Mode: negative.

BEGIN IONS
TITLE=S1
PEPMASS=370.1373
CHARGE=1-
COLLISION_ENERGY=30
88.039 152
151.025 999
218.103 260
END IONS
Low-mass fragments fit 88.039 C3H6NO2-. Formula candidates: C12H25N3O8P-, score 0.16; C19H20N3O5-, score 0.13. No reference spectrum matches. Retention 3.1 min.

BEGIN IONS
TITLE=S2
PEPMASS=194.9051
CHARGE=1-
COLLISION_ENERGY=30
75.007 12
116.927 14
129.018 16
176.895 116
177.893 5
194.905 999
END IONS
Likely inorganic or metal-containing ion. This scan alone may not settle the call. Retention 3.1 min.

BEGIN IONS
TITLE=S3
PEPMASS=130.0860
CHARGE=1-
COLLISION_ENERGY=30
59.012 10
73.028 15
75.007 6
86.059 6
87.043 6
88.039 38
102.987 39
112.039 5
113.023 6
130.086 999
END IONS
Ion C6H12NO2-, likely [M-H]- of C6H13NO2; structure open. Retention 3.0 min.
Fragment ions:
m/z 59.012 C2H3O2- (C4H9N lost)
m/z 73.028 C3H5O2- (C3H7N lost)
m/z 86.059 C4H8NO- (C2H4O lost)
m/z 87.043 C4H7O2- (C2H5N lost)
m/z 88.039 C3H6NO2- (C3H6 lost)
m/z 130.086 precursor

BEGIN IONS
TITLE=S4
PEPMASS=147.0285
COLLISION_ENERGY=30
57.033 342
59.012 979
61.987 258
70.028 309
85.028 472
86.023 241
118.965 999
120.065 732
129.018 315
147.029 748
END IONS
Tentative composition C5H7O5-. Retention 3.2 min.

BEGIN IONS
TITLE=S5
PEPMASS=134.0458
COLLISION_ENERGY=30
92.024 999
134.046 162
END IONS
Composition C5H4N5-; not identified further. This scan alone may not settle the call. Retention 3.1 min.
Fragment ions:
m/z 92.024 C4H2N3- (CH2N2 lost)
m/z 134.046 precursor

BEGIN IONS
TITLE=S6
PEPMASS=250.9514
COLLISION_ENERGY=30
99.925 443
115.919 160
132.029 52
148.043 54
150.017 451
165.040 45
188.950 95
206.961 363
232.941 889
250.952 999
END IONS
Likely inorganic or metal-containing ion. Retention 3.0 min.

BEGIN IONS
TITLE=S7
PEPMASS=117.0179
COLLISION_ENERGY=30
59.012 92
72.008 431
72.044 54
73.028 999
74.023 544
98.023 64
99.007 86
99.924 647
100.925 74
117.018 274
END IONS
Losses from the precursor: CO2 to 73.028. Low-mass fragments fit 73.028 C3H5O2-, 72.008 C2H2NO2-, 59.012 C2H3O2-. No formula scored well. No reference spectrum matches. The spectrum may be mixed. Retention 3.1 min.

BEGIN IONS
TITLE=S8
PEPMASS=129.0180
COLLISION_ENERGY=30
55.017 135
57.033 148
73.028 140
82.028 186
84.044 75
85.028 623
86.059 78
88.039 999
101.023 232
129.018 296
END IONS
Composition C5H5O4-; not identified further. The spectrum may be mixed. Retention 3.1 min.
Fragment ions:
m/z 55.017 C3H3O- (C2H2O3 lost)
m/z 57.033 C3H5O- (C2O3 lost)
m/z 73.028 C3H5O2- (C2O2 lost)
m/z 85.028 C4H5O2- (CO2 lost)
m/z 101.023 C4H5O3- (CO lost)
m/z 129.018 precursor

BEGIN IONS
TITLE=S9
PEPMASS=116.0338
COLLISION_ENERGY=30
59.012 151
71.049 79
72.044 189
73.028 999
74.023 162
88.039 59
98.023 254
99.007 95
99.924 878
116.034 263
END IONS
Composition C4H6NO3-; not identified further. This scan alone may not settle the call. The spectrum may be mixed. Retention 3.2 min.
Fragment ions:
m/z 59.012 C2H3O2- (C2H3NO lost)
m/z 72.044 C3H6NO- (CO2 lost)
m/z 73.028 C3H5O2- (HNCO lost)
m/z 74.023 C2H4NO2- (C2H2O lost)
m/z 88.039 C3H6NO2- (CO lost)
m/z 98.023 C4H4NO2- (H2O lost)
m/z 99.007 C4H3O3- (NH3 lost)
m/z 116.034 precursor

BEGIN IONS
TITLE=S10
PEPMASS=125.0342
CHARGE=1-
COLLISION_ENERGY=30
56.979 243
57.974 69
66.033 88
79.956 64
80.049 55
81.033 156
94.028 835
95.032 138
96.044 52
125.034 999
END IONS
Ion C5H5N2O2-, likely [M-H]- of C5H6N2O2; structure open. Retention 3.1 min.

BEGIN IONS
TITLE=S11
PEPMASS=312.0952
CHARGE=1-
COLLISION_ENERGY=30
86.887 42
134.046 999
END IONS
Tentatively Adenosine, Nc1ncnc2c1ncn2C1OC(CO)C(O)C1O or a related isomer (C10H13N5O4, [M+HCOO]-). Retention 3.2 min.
Chance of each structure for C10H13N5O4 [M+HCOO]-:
Adenosine, Nc1ncnc2c1ncn2C1OC(CO)C(O)C1O (47%)
not listed (53%)

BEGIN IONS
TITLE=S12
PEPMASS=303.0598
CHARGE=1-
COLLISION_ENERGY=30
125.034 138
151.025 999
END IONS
Composition C10H7N8O4-; not identified further. This scan alone may not settle the call. Retention 3.1 min.
Fragment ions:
m/z 151.025 C5H3N4O2- (C5H4N4O2 lost)

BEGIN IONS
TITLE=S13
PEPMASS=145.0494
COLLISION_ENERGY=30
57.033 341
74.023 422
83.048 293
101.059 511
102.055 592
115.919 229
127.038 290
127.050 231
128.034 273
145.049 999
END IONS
Composition C6H9O4-; not identified further. The spectrum may be mixed. Retention 3.2 min.

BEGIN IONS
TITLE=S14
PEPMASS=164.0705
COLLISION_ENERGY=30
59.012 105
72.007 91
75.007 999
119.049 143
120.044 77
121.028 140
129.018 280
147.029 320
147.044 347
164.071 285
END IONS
Composition C9H10NO2-; not identified further. Some main peaks are unassigned, so the spectrum may be mixed. Retention 3.1 min.

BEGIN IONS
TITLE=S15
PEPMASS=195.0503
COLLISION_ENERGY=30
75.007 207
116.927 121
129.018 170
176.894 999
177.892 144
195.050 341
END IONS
Tentative composition C6H11O7-. The spectrum may be mixed. Retention 3.1 min.

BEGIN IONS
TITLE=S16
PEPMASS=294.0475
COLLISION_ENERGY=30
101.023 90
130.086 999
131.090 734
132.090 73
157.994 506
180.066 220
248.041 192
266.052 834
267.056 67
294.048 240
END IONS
Losses from the precursor: CO to 266.052, CH2O2 to 248.041. No formula scored well. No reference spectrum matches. Retention 3.1 min.

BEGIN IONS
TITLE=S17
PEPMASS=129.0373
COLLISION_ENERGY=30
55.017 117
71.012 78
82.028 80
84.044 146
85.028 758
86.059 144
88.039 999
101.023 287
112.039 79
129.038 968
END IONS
Tentative composition C5H6NO3-. The selected precursor is its M+1 isotope peak. The spectrum may be mixed. Retention 3.0 min.

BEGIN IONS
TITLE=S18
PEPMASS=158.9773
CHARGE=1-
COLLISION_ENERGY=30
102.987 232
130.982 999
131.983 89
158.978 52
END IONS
Reads as magnesium adduct ion (MgC3H3O6-). Retention 3.1 min.

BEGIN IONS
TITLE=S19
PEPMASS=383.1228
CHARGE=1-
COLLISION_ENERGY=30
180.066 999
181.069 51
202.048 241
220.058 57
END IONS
Formula candidates: C20H19N2O6-, score 0.35. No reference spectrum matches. Retention 3.0 min.

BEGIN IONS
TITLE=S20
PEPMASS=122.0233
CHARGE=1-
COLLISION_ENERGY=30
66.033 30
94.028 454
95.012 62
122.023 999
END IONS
Ion C6H4NO2-, likely [M-H]- of C6H5NO2; structure open. Retention 3.0 min.
Fragment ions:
m/z 66.033 C4H4N- (C2O2 lost)
m/z 94.028 C5H4NO- (CO lost)
m/z 95.012 C5H3O2- (HCN lost)
m/z 122.023 precursor

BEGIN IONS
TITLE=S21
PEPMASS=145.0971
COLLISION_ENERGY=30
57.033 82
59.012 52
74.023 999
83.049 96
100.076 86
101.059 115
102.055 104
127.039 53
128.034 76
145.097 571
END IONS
Ion C6H13N2O2-, likely [M-H]- of C6H14N2O2; structure open. This scan alone may not settle the call. The spectrum may be mixed. Retention 3.1 min.
Fragment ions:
m/z 57.033 C3H5O- (C3H8N2O lost)
m/z 59.012 C2H3O2- (C4H10N2 lost)
m/z 74.023 C2H4NO2- (C4H9N lost)
m/z 83.049 C5H7O- (CH6N2O lost)
m/z 100.076 C5H10NO- (CH3NO lost)
m/z 101.059 C5H9O2- (CH4N2 lost)
m/z 102.055 C4H8NO2- (C2H5N lost)
m/z 145.097 precursor

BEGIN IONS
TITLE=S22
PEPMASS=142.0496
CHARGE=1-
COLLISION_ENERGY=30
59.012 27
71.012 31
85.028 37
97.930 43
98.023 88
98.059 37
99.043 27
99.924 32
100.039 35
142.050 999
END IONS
Tentative composition C6H8NO3-. This scan alone may not settle the call. Retention 3.2 min.
Fragment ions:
m/z 59.012 C2H3O2- (C4H5NO lost)
m/z 71.012 C3H3O2- (C3H5NO lost)
m/z 85.028 C4H5O2- (C2H3NO lost)
m/z 98.023 C4H4NO2- (C2H4O lost)
m/z 98.059 C5H8NO- (CO2 lost)
m/z 99.043 C5H7O2- (HNCO lost)
m/z 100.039 C4H6NO2- (C2H2O lost)
m/z 142.050 precursor

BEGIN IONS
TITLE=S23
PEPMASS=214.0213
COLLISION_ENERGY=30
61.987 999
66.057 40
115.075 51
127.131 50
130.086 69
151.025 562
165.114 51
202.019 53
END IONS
Formula candidates: C5H12NO4S2-, score 0.12. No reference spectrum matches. Retention 3.1 min.

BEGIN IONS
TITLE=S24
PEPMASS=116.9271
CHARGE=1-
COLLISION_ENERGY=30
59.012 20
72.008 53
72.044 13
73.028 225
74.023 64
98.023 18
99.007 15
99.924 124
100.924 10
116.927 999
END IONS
No formula scored well. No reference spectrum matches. Retention 3.1 min.

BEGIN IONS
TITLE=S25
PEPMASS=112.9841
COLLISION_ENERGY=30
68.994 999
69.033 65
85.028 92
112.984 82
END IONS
[M-H]- of C2HF3O2, probably Trifluoroacetic acid, O=C(O)C(F)(F)F. Likely class: Carboxylic acids and derivatives. Retention 3.1 min.
Fragment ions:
m/z 68.994 CF3- (CO2 lost)
m/z 112.984 precursor
Chance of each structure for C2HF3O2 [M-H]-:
Trifluoroacetic acid, O=C(O)C(F)(F)F (82%)
not listed (18%)

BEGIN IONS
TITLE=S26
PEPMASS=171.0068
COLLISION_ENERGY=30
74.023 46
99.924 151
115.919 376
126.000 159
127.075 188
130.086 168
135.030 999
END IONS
Tentative composition C5H4ClN4O-. This ion alone may not settle the call. Retention 3.2 min.

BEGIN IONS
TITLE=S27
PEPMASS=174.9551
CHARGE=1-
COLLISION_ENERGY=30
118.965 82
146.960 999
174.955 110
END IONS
Likely inorganic or metal-containing ion. Retention 3.0 min.

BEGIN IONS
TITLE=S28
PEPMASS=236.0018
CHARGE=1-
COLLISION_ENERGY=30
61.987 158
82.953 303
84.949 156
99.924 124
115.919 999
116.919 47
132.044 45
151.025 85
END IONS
Likely inorganic or metal-containing ion. Retention 3.1 min.

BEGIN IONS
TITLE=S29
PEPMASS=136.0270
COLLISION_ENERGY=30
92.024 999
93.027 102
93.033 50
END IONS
Tentative composition C4H2N5O-. This scan alone may not settle the call. The spectrum may be mixed. Retention 3.1 min.

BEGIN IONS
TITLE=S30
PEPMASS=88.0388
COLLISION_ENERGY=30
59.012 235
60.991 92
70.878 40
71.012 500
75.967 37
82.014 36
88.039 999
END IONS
Losses from the precursor: NH3 to 71.012. Formula candidates: C3H6NO2-, score 0.73. The first would be C3H7NO2 as [M-H]-. Under C3H6NO2-: fragments: 71.012 C3H3O2-, 59.012 C2H3O2-. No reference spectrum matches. Retention 3.1 min.

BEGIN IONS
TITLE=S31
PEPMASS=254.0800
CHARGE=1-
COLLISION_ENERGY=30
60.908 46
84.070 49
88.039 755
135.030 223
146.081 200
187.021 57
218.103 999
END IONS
[M+Cl]- of C9H17NO5; best candidate, uncertain: pantothenic acid, CC(C)(CO)C(O)C(=O)NCCC(=O)O. Likely class: Organooxygen compounds. Retention 3.2 min.
Fragment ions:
m/z 88.039 C3H6NO2- (C6H11ClO3 lost)
m/z 135.030 C4H7O5- (C5H10ClN lost)
m/z 146.081 C6H12NO3- (C3H5ClO2 lost)
m/z 218.103 C9H16NO5- (HCl lost)
Chance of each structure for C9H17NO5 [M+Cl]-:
pantothenic acid, CC(C)(CO)C(O)C(=O)NCCC(=O)O (63%)
not listed (37%)

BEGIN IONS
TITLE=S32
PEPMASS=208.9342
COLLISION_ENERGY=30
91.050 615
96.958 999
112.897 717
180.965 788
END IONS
Likely inorganic or metal-containing ion. Retention 3.0 min.

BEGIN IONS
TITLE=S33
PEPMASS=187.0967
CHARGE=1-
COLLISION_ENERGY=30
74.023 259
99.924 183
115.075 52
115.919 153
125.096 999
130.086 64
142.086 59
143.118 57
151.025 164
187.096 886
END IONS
Tentatively Azelaic acid, O=C(O)CCCCCCCC(=O)O or a related isomer (C9H16O4, [M-H]-). Likely class: Fatty Acyls. Retention 3.2 min.
Fragment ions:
m/z 115.075 C6H11O2- (C3H4O2 lost)
m/z 125.096 C8H13O- (CH2O3 lost)
m/z 187.096 precursor
Chance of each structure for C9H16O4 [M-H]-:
Azelaic acid, O=C(O)CCCCCCCC(=O)O (30%)
3,4-dimethylheptanedioic acid, CC(CCC(=O)O)C(C)CC(=O)O (10%)
3,5-dimethylheptanedioic acid, CC(CC(=O)O)CC(C)CC(=O)O (3%)
not listed (57%)

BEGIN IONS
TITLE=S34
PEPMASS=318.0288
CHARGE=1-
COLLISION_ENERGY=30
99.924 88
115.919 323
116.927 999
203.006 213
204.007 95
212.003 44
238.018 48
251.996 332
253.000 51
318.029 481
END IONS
Likely inorganic or metal-containing ion. Retention 3.2 min.

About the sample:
Organism: Mus musculus
MS platform: Thermo Q Exactive Orbitrap
Study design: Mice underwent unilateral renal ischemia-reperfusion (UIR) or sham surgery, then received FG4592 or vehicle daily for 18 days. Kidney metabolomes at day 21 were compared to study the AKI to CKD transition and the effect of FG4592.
Treatment: unilateral ischemia-reperfusion (UIR)
Material: kidney
Strain: C57BL/6
Method: negative mode
Time: day 21 after surgery
Data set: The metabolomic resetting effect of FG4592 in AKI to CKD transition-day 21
